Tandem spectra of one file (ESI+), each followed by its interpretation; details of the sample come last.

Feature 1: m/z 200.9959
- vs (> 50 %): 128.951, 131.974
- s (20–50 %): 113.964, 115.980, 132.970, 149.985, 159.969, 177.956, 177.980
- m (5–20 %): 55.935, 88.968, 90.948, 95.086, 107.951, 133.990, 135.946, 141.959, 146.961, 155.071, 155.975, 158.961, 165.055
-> Reads as inorganic or metal-containing ion. (p = 0.80). Elutes at 1.6 min.

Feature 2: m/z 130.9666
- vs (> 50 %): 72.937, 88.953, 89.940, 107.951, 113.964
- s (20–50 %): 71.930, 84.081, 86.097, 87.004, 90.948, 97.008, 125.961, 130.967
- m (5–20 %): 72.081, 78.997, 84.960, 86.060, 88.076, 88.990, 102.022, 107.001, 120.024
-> Reads as iron adduct ion (FeC2H5NO2+). (p = 0.97). Elutes at 1.6 min.

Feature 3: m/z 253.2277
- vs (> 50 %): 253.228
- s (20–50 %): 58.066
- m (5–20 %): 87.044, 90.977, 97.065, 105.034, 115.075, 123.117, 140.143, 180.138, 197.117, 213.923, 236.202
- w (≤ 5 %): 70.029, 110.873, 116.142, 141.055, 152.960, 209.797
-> C15H29N2O+; most likely C15H28N2O as [M+H]+. No structure assigned. (p = 0.72). Elutes at 1.6 min.
Chance of each structure for C15H28N2O [M+H]+: 1-(2,2,6,6-tetramethylpiperidin-4-yl)azepan-2-one, CC1(C)CC(N2CCCCCC2=O)CC(C)(C)N1 0.13 | CC1CN(C2CC(C)(C)NC(C)(C)C2)CCC1=O 0.04 | CC1(C)CC(NC(=O)C2CC2(C)C)CC(C)(C)N1 0.03 | not listed 0.80
Assigned peaks: m/z 58.066 C3H8N+ | m/z 70.029 C3H4NO+ | m/z 97.065 C6H9O+ | m/z 105.034 C7H5O+ | m/z 123.117 C9H15+ | m/z 140.143 C9H18N+ | m/z 180.138 C11H18NO+ (C4H11N lost) | m/z 236.202 C15H26NO+ (NH3 lost) | m/z 253.228 C15H29N2O+ precursor

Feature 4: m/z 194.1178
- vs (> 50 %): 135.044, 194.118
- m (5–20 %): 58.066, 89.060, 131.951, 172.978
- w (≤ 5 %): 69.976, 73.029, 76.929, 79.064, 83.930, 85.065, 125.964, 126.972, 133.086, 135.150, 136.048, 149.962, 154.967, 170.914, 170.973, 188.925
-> Best ion formula, uncertain: C11H16NO2+. (p = 0.66). Elutes at 1.6 min.
Chance of each structure for C11H16NO2 [M]+: (3-carboxyphenyl)methyl-trimethylazanium, C[N+](C)(C)Cc1cccc(C(=O)O)c1 0.37 | (4-carboxyphenyl)methyl-trimethylazanium, C[N+](C)(C)Cc1ccc(C(=O)O)cc1 0.05 | not listed 0.58
Assigned peaks: m/z 58.066 C3H8N+ | m/z 73.029 C3H5O2+ | m/z 85.065 C5H9O+ | m/z 135.044 C8H7O2+ (C3H9N lost) | m/z 194.118 C11H16NO2+ precursor

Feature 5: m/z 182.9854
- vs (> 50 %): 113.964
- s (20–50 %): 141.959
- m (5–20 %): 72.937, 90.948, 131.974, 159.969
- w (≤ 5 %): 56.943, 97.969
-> Reads as inorganic or metal-containing ion. (p = 0.80). Elutes at 1.6 min.

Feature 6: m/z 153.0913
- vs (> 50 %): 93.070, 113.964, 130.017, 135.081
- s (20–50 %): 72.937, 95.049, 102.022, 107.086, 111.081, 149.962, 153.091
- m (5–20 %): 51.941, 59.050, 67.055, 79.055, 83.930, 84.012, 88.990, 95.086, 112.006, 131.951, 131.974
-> C9H13O2+; most likely C9H12O2 as [M+H]+. No structure assigned. Some main peaks are unassigned, so the spectrum may be mixed. Elutes at 1.6 min.

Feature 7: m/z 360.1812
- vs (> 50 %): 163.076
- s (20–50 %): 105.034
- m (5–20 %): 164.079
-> [M+NH4]+ of C20H22O5; best candidate, uncertain: Di(propylene glycol) dibenzoate, CC(COCC(C)OC(=O)c1ccccc1)OC(=O)c1ccccc1. Class: Benzene and substituted derivatives. (p = 0.63). Elutes at 1.7 min.
Chance of each structure for C20H22O5 [M+NH4]+: Di(propylene glycol) dibenzoate, CC(COCC(C)OC(=O)c1ccccc1)OC(=O)c1ccccc1 0.63 | 2-(2-benzoyloxypropoxy)propyl benzoate, CC(COC(=O)c1ccccc1)OCC(C)OC(=O)c1ccccc1 0.14 | 2-(1-benzoyloxypropan-2-yloxy)propyl benzoate, CC(COC(=O)c1ccccc1)OC(C)COC(=O)c1ccccc1 0.06 | 3-(3-benzoyloxypropoxy)propyl benzoate, O=C(OCCCOCCCOC(=O)c1ccccc1)c1ccccc1 0.04 | not listed 0.13
Assigned peaks: m/z 105.034 C7H5O+ | m/z 163.076 C10H11O2+

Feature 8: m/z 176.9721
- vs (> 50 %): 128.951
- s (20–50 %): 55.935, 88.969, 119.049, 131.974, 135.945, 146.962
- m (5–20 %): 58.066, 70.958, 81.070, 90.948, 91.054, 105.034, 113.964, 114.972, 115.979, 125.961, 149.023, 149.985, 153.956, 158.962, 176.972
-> Reads as inorganic or metal-containing ion. (p = 0.80). Elutes at 1.7 min.

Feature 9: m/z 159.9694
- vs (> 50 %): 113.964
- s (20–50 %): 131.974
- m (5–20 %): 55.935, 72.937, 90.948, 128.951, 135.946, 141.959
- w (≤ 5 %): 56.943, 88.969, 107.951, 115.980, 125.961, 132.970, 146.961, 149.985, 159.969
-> Reads as inorganic or metal-containing ion. (p = 0.80). Elutes at 1.7 min.

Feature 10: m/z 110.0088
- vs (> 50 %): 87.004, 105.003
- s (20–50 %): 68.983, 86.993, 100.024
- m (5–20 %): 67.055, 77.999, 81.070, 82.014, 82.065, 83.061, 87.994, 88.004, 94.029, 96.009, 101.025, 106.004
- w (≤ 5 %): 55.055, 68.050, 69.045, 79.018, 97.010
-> Reads as magnesium adduct ion (MgC3H4NO2+). (p = 0.96). Elutes at 1.7 min.

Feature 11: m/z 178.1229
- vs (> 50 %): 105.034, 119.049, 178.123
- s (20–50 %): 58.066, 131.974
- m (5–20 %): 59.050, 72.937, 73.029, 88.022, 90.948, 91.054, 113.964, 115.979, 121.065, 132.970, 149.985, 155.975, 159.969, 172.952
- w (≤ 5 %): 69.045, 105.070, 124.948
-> Best ion formula, uncertain: C11H16NO+. (p = 0.66). Elutes at 1.7 min.
Chance of each structure for C11H16NO [M]+: trimethyl(phenacyl)azanium, C[N+](C)(C)CC(=O)c1ccccc1 0.10 | not listed 0.90
Assigned peaks: m/z 58.066 C3H8N+ | m/z 59.050 C3H7O+ | m/z 91.054 C7H7+ (C4H9NO lost) | m/z 105.034 C7H5O+ (C4H11N lost) | m/z 105.070 C8H9+ (C3H7NO lost) | m/z 119.049 C8H7O+ (C3H9N lost) | m/z 121.065 C8H9O+ (C3H7N lost) | m/z 178.123 C11H16NO+ precursor

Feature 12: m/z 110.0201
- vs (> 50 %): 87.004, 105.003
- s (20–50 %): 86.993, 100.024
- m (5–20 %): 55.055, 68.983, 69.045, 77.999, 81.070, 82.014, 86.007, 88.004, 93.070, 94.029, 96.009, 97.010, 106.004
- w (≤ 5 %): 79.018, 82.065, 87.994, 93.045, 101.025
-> Reads as magnesium adduct ion (MgC2H4N3O+). (p = 0.65). Elutes at 1.7 min.

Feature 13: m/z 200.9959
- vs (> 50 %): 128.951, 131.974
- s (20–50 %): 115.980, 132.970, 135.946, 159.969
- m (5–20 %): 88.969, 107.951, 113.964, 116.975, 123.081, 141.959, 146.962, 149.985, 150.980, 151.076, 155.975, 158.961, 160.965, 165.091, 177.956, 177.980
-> Reads as inorganic or metal-containing ion. (p = 0.80). Elutes at 1.7 min.

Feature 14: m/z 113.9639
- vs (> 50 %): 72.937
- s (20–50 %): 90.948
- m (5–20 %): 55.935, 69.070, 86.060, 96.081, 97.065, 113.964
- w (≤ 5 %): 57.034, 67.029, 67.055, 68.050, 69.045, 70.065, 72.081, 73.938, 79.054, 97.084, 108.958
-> Reads as iron adduct ion (FeC2H4NO+). (p = 0.97). Elutes at 1.7 min.

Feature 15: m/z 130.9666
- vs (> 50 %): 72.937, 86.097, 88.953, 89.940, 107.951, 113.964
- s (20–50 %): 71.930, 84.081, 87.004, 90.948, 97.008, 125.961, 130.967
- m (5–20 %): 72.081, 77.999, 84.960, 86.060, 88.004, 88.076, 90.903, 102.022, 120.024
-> Reads as iron adduct ion (FeC2H5NO2+). (p = 0.97). Elutes at 1.8 min.

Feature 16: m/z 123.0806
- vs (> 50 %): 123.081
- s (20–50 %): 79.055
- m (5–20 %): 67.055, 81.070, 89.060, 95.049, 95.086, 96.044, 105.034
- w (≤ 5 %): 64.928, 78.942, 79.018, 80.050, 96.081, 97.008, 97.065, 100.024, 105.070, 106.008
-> C8H11O+; most likely C8H10O as [M+H]+. No structure assigned. (p = 0.81). Elutes at 1.8 min.
Chance of each structure for C8H10O [M+H]+: 2-Phenylethanol, OCCc1ccccc1 0.06 | 1-Phenylethanol, CC(O)c1ccccc1 0.05 | 2-Ethylphenol, CCc1ccccc1O 0.05 | not listed 0.84
Assigned peaks: m/z 67.055 C5H7+ (C3H4O lost) | m/z 79.018 C5H3O+ (C3H8 lost) | m/z 79.055 C6H7+ (C2H4O lost) | m/z 81.070 C6H9+ (C2H2O lost) | m/z 95.049 C6H7O+ (C2H4 lost) | m/z 95.086 C7H11+ (CO lost) | m/z 97.065 C6H9O+ (C2H2 lost) | m/z 105.070 C8H9+ (H2O lost) | m/z 123.081 C8H11O+ precursor

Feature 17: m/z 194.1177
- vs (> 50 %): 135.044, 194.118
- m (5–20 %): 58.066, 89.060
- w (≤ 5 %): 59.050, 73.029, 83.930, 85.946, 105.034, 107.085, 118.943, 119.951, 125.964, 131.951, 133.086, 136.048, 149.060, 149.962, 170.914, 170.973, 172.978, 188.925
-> Best ion formula, uncertain: C11H16NO2+. (p = 0.66). Elutes at 1.8 min.
Chance of each structure for C11H16NO2 [M]+: (3-carboxyphenyl)methyl-trimethylazanium, C[N+](C)(C)Cc1cccc(C(=O)O)c1 0.37 | (4-carboxyphenyl)methyl-trimethylazanium, C[N+](C)(C)Cc1ccc(C(=O)O)cc1 0.05 | not listed 0.58
Assigned peaks: m/z 58.066 C3H8N+ | m/z 59.050 C3H7O+ | m/z 73.029 C3H5O2+ | m/z 135.044 C8H7O2+ (C3H9N lost) | m/z 149.060 C9H9O2+ (C2H7N lost) | m/z 194.118 C11H16NO2+ precursor

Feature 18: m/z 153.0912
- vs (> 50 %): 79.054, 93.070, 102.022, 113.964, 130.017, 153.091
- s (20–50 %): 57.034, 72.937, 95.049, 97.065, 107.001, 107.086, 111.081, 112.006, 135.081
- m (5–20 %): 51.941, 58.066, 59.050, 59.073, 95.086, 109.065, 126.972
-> C9H13O2+; most likely C9H12O2 as [M+H]+. No structure assigned. (p = 0.79). Elutes at 1.8 min.
Assigned peaks: m/z 57.034 C3H5O+ (C6H8O lost) | m/z 59.050 C3H7O+ (C6H6O lost) | m/z 79.054 C6H7+ (C3H6O2 lost) | m/z 93.070 C7H9+ (C2H4O2 lost) | m/z 95.049 C6H7O+ (C3H6O lost) | m/z 95.086 C7H11+ (C2H2O2 lost) | m/z 97.065 C6H9O+ (C3H4O lost) | m/z 107.086 C8H11+ (CH2O2 lost) | m/z 109.065 C7H9O+ (C2H4O lost) | m/z 111.081 C7H11O+ (C2H2O lost) | m/z 135.081 C9H11O+ (H2O lost) | m/z 153.091 C9H13O2+ precursor

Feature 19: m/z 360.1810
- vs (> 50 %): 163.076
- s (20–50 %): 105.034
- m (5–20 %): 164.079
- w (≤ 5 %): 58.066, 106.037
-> [M+NH4]+ of C20H22O5; best candidate, uncertain: Di(propylene glycol) dibenzoate, CC(COCC(C)OC(=O)c1ccccc1)OC(=O)c1ccccc1. Class: Benzene and substituted derivatives. (p = 0.63). Elutes at 1.9 min.
Chance of each structure for C20H22O5 [M+NH4]+: Di(propylene glycol) dibenzoate, CC(COCC(C)OC(=O)c1ccccc1)OC(=O)c1ccccc1 0.63 | 2-(2-benzoyloxypropoxy)propyl benzoate, CC(COC(=O)c1ccccc1)OCC(C)OC(=O)c1ccccc1 0.14 | 2-(1-benzoyloxypropan-2-yloxy)propyl benzoate, CC(COC(=O)c1ccccc1)OC(C)COC(=O)c1ccccc1 0.06 | 3-(3-benzoyloxypropoxy)propyl benzoate, O=C(OCCCOCCCOC(=O)c1ccccc1)c1ccccc1 0.04 | not listed 0.13
Assigned peaks: m/z 105.034 C7H5O+ | m/z 163.076 C10H11O2+

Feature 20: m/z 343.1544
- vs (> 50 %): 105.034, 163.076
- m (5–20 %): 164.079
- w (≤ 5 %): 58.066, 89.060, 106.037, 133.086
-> [M+H]+ of C20H22O5; best candidate, uncertain: Di(propylene glycol) dibenzoate, CC(COCC(C)OC(=O)c1ccccc1)OC(=O)c1ccccc1. Class: Benzene and substituted derivatives. (p = 0.61). Elutes at 1.9 min.
Chance of each structure for C20H22O5 [M+H]+: Di(propylene glycol) dibenzoate, CC(COCC(C)OC(=O)c1ccccc1)OC(=O)c1ccccc1 0.61 | 2-(2-benzoyloxypropoxy)propyl benzoate, CC(COC(=O)c1ccccc1)OCC(C)OC(=O)c1ccccc1 0.11 | 3-(3-benzoyloxypropoxy)propyl benzoate, O=C(OCCCOCCCOC(=O)c1ccccc1)c1ccccc1 0.10 | 2-(1-benzoyloxypropan-2-yloxy)propyl benzoate, CC(COC(=O)c1ccccc1)OC(C)COC(=O)c1ccccc1 0.09 | not listed 0.09
Assigned peaks: m/z 105.034 C7H5O+ | m/z 163.076 C10H11O2+

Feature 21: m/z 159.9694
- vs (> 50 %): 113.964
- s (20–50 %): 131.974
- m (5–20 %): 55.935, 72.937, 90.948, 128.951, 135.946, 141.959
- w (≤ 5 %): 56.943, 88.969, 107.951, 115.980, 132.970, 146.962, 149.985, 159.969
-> Reads as inorganic or metal-containing ion. (p = 0.80). Elutes at 1.9 min.

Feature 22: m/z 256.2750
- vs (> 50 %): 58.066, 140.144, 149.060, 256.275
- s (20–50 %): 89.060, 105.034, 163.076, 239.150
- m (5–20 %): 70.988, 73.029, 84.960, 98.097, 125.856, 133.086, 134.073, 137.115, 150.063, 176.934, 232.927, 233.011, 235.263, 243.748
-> Best ion formula, uncertain: C15H34N3+. Some main peaks are unassigned, so the spectrum may be mixed. Elutes at 1.9 min.

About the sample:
Organism: Mus musculus
Acquired on: Q Exactive
Study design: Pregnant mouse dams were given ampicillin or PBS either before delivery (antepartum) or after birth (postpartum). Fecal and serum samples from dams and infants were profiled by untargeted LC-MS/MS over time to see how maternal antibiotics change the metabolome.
Material: serum
Method: C18 positive mode DDA Q Exactive
Data set: Maternal Infant Mouse Antibiotics
